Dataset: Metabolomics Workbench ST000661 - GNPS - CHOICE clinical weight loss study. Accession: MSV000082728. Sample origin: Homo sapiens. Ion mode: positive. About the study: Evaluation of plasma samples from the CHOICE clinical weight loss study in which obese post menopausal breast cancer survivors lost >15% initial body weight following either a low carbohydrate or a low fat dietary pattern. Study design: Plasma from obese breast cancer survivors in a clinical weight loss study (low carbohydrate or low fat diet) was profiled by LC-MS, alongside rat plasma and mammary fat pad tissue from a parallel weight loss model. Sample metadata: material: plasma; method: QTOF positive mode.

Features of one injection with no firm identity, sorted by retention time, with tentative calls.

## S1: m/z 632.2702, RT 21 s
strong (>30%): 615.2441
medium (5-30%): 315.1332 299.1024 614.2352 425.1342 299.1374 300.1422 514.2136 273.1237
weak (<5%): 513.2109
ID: Ion formula probably C33H38N5O8+. Another ion of the same compound would help confirm this.
Assigned peaks: 273.1237 C15H17N2O3+; 299.1024 C16H15N2O4+; 300.1422 C12H20N4O5+•; 425.1342 C22H21N2O7+; 614.2352 C33H34N4O8+•; 615.2441 C33H35N4O8+

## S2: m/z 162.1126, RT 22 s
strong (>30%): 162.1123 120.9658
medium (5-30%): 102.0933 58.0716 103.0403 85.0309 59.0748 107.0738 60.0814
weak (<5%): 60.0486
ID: The ion is C7H16NO3+. A better scan would help confirm this.

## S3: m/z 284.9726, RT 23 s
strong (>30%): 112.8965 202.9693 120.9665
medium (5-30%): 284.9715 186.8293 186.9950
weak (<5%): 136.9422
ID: Likely inorganic or metal-containing ion.

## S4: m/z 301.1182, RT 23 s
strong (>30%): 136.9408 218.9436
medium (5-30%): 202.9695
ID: Ion formula probably C16H17N2O4+. May be an in-source fragment. Much of the strong signal is not assigned to this ion.

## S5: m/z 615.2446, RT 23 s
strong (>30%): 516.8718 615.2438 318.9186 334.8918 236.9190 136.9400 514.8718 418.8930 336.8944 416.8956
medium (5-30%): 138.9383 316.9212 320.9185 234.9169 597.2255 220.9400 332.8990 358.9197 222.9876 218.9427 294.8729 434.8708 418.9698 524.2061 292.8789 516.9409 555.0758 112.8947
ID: Ion formula probably C33H35N4O8+. A better scan would help confirm this. Much of the strong signal is not assigned to this ion.

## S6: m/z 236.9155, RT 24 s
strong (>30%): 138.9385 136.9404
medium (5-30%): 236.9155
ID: Likely inorganic or metal-containing ion.

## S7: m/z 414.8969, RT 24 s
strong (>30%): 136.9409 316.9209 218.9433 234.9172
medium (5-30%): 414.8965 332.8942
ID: Likely inorganic or metal-containing ion.

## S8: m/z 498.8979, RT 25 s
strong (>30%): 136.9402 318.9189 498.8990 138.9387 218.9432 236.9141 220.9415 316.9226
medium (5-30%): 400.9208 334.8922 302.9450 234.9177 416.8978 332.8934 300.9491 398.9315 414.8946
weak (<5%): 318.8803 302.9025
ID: Likely inorganic or metal-containing ion.
